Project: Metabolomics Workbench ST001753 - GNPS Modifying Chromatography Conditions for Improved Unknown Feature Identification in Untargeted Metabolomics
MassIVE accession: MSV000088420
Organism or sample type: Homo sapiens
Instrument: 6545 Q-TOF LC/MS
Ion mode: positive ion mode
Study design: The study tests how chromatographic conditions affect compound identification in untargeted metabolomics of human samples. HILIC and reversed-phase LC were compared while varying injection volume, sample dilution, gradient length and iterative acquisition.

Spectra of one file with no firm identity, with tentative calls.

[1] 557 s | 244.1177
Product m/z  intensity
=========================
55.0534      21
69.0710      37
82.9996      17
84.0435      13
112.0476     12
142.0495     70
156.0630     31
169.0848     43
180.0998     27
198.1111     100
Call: C11H18NO5+; most likely C11H17NO5 as [M+H]+. No structure assigned. Class: Carboxylic acids and derivatives.
Possible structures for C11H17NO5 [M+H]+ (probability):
- 0.37 CC(C)CC(C(=O)O)N1CC(C(=O)O)CC1=O
- 0.05 CCC(C)C(C(=O)O)N1CC(C(=O)O)CC1=O
- 0.58 not listed
Annotated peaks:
- 55.0534: C4H7+
- 82.9996: C3HNO2+•
- 84.0435: C4H6NO+
- 142.0495: C6H8NO3+
- 169.0848: C9H13O3+
- 198.1111: C10H16NO3+

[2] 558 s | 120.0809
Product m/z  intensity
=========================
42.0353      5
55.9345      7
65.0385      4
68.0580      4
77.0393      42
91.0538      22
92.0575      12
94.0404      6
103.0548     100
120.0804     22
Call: Mass differences fit NH3 to 103.0548. Fragments with one fitting formula: 91.0538 C7H7+.

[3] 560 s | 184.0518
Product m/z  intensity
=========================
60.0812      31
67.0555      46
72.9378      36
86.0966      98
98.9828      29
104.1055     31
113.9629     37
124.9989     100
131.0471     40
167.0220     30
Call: Unknown.

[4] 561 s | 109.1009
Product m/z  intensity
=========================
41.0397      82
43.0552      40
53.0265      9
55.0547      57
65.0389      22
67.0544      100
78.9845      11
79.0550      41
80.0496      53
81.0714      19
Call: Tentative composition C8H13+. This spectrum alone may not be enough to confirm it.
Annotated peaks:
- 55.0547: C4H7+
- 65.0389: C5H5+
- 67.0544: C5H7+
- 79.0550: C6H7+

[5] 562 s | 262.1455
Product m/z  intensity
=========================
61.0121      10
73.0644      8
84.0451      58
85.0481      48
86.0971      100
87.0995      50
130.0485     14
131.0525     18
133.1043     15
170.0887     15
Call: Fragments with one fitting formula: 73.0644 C4H9O+.

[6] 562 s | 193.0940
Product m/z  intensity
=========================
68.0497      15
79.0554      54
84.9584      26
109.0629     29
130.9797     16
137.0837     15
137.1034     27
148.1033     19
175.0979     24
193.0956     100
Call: Fragments with one fitting formula: 68.0497 C4H6N+.

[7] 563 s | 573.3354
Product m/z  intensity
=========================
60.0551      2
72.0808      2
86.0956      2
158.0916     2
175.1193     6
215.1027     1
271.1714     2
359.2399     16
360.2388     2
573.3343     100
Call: Fragments with one fitting formula: 158.0916 C6H12N3O2+, 86.0956 C5H12N+, 72.0808 C4H10N+.

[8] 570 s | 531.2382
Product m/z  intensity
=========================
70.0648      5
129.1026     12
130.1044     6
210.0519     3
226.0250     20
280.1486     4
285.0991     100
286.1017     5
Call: Fragments with one fitting formula: 129.1026 C6H13N2O+, 70.0648 C4H8N+.

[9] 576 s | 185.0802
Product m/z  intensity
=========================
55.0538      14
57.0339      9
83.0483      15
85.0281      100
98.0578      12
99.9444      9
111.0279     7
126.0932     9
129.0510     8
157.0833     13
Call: C9H13O4+; most likely C9H12O4 as [M+H]+. No structure assigned.
Annotated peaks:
- 55.0538: C4H7+
- 57.0339: C3H5O+
- 83.0483: C5H7O+
- 85.0281: C4H5O2+

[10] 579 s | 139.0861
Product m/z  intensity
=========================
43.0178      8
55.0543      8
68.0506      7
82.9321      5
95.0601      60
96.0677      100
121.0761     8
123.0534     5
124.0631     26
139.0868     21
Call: C7H11N2O+; most likely C7H10N2O as [M+H]+. No structure assigned.
Possible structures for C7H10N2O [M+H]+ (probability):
- 0.12 2-ethyl-3-methoxypyrazine, CCc1nccnc1OC
- 0.88 not listed
Annotated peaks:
- 43.0178: C2H3O+
- 55.0543: C4H7+
- 95.0601: C5H7N2+
- 121.0761: C7H9N2+
- 124.0631: C6H8N2O+•
- 139.0868: precursor

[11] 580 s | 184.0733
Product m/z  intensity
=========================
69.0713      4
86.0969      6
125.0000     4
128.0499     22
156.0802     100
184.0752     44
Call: C12H10NO+; most likely C12H9NO as [M+H]+. No structure assigned.
Annotated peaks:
- 128.0499: C9H6N+
- 156.0802: C11H10N+
- 184.0752: precursor

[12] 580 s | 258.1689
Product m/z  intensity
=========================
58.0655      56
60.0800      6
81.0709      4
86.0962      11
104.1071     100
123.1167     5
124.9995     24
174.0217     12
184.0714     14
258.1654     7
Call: Formula candidates: C13H24NO4+ (score 0.34, explains 59%). Fragments with one fitting formula: 123.1167 C9H15+, 104.1071 C5H14NO+, 86.0962 C5H12N+, 60.0800 C3H10N+, 58.0655 C3H8N+.

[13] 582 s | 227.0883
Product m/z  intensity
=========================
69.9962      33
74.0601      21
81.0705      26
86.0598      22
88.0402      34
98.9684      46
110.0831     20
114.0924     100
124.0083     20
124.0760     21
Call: Fragments with one fitting formula: 86.0598 C4H8NO+.

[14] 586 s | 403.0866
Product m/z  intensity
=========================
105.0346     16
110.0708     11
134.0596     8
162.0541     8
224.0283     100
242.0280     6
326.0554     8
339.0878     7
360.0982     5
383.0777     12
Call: Fragments with one fitting formula: 110.0708 C5H8N3+.

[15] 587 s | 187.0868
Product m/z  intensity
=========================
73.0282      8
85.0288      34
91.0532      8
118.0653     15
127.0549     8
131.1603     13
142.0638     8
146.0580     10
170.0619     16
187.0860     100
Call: Fragments with one fitting formula: 118.0653 C8H8N+.

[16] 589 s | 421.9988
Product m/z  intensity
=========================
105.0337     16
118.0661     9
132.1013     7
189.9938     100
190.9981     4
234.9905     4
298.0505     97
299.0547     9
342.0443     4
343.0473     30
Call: Formula candidates: C8H14N3O13P2+ (score 0.09, explains 70%). Fragments with one fitting formula: 132.1013 C6H14NO2+.

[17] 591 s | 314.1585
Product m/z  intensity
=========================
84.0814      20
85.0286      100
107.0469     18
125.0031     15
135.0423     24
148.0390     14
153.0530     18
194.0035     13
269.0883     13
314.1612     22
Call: Formula candidates: C15H24NO6+ (score 0.12, explains 31%). Fragments with one fitting formula: 85.0286 C4H5O2+.

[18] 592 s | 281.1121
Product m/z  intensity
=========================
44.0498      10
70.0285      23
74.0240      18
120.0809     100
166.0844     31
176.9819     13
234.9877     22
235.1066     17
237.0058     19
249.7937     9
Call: C13H17N2O5+; most likely C13H16N2O5 as [M+H]+. No structure assigned. Class: Carboxylic acids and derivatives.
Possible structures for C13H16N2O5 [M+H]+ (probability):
- 0.30 Asp-Phe, NC(CC(=O)O)C(=O)NC(Cc1ccccc1)C(=O)O
- 0.13 H-phe-asp-oh, NC(Cc1ccccc1)C(=O)NC(CC(=O)O)C(=O)O
- 0.13 beta-aspartyl-phenylalanine, NC(CC(=O)NC(Cc1ccccc1)C(=O)O)C(=O)O
- 0.44 not listed
Annotated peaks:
- 44.0498: C2H6N+
- 70.0285: C3H4NO+
- 74.0240: C2H4NO2+
- 120.0809: C8H10N+
- 235.1066: C12H15N2O3+

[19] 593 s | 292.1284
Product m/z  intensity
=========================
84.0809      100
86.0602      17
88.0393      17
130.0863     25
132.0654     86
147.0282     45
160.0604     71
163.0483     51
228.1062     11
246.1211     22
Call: C14H18N3O4+; most likely C14H17N3O4 as [M+H]+. No structure assigned.
Annotated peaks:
- 84.0809: C5H10N+
- 86.0602: C4H8NO+
- 88.0393: C3H6NO2+
- 130.0863: C6H12NO2+
- 132.0654: C5H10NO3+
- 160.0604: C6H10NO4+

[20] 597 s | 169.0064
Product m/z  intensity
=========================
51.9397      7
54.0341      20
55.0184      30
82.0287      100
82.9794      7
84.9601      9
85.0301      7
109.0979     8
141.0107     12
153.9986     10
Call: Formula candidates: C6H5N2O2S+ (score 0.70, explains 44%). Under C6H5N2O2S+: fragments: 141.0107 C5H5N2OS+, 82.0287 C4H4NO+, 55.0184 C3H3O+, 54.0341 C3H4N+. Mass differences fit CO to 141.0107.

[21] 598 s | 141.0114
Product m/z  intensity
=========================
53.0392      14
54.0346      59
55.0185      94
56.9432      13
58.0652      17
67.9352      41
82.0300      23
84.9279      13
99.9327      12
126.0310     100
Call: No annotation.

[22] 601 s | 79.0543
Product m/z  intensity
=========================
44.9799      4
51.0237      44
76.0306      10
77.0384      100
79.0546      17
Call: Tentative composition C6H7+.

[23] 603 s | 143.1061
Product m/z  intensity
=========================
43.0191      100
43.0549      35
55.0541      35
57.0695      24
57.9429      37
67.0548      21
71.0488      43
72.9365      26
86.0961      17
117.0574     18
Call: Fragments with one fitting formula: 86.0961 C5H12N+, 71.0488 C4H7O+, 57.0695 C4H9+, 55.0541 C4H7+.

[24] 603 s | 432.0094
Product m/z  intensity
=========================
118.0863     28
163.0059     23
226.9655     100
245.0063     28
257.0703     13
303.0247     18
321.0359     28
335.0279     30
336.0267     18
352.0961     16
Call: Fragments with one fitting formula: 118.0863 C5H12NO2+.

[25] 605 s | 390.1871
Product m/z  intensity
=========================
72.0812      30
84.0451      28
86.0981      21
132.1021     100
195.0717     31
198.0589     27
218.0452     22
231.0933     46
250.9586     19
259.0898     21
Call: Tentative composition C16H28N3O8+.

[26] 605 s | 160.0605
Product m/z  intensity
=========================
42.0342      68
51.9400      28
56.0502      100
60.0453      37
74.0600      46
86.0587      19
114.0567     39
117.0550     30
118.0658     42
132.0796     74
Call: Tentative composition C6H10NO4+. This spectrum alone may not be enough to confirm it.

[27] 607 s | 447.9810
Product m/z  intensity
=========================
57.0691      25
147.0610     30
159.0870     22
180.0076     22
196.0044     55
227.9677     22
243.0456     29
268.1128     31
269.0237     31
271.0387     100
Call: Fragments with one fitting formula: 57.0691 C4H9+.

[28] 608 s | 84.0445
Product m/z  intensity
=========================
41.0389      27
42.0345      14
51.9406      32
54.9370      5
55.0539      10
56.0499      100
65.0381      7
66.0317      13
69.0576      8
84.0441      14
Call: Tentative composition C4H6NO+. This spectrum alone may not be enough to confirm it.
Annotated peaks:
- 41.0389: C3H5+
- 42.0345: C2H4N+
- 56.0499: C3H6N+
- 84.0441: precursor

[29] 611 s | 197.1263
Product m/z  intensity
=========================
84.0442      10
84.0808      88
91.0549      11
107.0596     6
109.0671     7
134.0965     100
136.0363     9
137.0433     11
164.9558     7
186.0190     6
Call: Fragments with one fitting formula: 107.0596 C6H7N2+, 84.0808 C5H10N+, 84.0442 C4H6NO+.

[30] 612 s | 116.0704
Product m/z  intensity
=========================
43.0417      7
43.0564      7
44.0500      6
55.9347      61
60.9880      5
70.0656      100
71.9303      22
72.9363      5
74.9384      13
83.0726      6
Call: [M+H]+ of C5H9NO2, probably Proline, O=C(O)C1CCCN1. Class: Carboxylic acids and derivatives.
Possible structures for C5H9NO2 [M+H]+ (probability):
- 0.78 Proline, O=C(O)C1CCCN1
- 0.22 not listed
Annotated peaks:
- 44.0500: C2H6N+
- 70.0656: C4H8N+ pyrrolinium (proline/pyrrolidine immonium)
